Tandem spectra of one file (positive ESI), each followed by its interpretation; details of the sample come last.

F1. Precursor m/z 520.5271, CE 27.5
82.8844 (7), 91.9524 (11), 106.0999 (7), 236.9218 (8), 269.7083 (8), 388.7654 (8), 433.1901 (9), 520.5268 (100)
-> Likely inorganic or metal-containing ion. Retention 35.8 min.

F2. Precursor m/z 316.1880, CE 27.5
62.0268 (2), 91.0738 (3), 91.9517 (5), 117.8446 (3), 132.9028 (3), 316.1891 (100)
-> Ion formula probably C17H27NNaO3+. This scan alone may not settle the call. Retention 36.0 min.

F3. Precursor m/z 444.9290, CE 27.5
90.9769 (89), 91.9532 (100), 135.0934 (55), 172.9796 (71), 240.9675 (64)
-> Likely inorganic or metal-containing ion. Retention 36.1 min.

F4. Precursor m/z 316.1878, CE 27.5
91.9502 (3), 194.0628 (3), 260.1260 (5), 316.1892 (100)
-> Ion formula probably C17H27NNaO3+. Retention 36.4 min.

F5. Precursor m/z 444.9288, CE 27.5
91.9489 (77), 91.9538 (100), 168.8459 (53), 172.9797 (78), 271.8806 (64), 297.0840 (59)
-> Likely inorganic or metal-containing ion. Retention 36.6 min.

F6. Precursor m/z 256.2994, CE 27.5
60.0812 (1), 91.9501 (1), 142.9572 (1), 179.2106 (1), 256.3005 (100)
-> Ion formula C17H38N+; adduct and structure open. Retention 36.7 min.

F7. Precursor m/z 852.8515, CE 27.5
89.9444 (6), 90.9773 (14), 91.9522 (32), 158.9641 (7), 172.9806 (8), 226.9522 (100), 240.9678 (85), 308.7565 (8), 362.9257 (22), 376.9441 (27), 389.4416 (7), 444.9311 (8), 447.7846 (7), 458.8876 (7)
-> Reads as salt cluster ion (C13H14O24Na13+). Retention 36.7 min.

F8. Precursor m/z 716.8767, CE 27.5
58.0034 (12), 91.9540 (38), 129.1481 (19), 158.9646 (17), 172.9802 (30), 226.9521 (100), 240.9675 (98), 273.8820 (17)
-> Reads as salt cluster ion (C11H12O20Na11+). Retention 36.7 min.

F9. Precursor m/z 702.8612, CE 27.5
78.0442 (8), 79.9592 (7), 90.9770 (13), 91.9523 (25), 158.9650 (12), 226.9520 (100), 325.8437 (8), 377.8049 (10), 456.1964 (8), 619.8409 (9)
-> Reads as salt cluster ion (C10H10O20Na11+). Retention 36.7 min.

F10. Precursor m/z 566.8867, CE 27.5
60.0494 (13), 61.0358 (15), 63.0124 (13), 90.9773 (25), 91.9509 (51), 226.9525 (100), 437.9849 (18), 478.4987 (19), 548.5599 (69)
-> Likely inorganic or metal-containing ion. Retention 36.7 min.

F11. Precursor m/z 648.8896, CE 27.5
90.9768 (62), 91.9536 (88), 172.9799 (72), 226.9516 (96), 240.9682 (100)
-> Likely inorganic or metal-containing ion. Retention 36.7 min.

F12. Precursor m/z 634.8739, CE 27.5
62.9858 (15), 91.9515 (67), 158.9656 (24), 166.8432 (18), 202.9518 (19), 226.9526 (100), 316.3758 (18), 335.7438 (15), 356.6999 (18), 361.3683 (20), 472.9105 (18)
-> Likely inorganic or metal-containing ion. Retention 36.7 min.

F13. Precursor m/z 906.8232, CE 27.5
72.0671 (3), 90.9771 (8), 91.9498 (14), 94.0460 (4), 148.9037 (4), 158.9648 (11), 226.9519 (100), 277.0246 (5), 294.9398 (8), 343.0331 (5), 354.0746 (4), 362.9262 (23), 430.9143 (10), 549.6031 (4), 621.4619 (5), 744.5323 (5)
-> Reads as salt cluster ion (C13H13O26Na14+). Retention 36.7 min.

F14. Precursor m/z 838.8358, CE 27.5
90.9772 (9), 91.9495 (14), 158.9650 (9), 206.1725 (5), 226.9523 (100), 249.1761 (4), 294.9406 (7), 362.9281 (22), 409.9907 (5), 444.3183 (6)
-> Reads as salt cluster ion (C12H12O24Na13+). This scan alone may not settle the call. Retention 36.7 min.

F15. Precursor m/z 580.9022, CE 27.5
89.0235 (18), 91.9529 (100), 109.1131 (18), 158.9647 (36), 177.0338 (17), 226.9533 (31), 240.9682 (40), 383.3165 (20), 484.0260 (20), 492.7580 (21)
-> Likely inorganic or metal-containing ion. This scan alone may not settle the call. Retention 36.8 min.

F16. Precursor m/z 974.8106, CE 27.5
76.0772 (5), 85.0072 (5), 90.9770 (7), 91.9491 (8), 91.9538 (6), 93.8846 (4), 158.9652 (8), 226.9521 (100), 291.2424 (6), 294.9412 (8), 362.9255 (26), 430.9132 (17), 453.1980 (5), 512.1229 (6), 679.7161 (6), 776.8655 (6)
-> Reads as salt cluster ion (C14H10O24F6Na13+). Retention 36.8 min.

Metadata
Mass spectrometer: Thermo Q Exactive Orbitrap
Run type: pooled QC
Sample: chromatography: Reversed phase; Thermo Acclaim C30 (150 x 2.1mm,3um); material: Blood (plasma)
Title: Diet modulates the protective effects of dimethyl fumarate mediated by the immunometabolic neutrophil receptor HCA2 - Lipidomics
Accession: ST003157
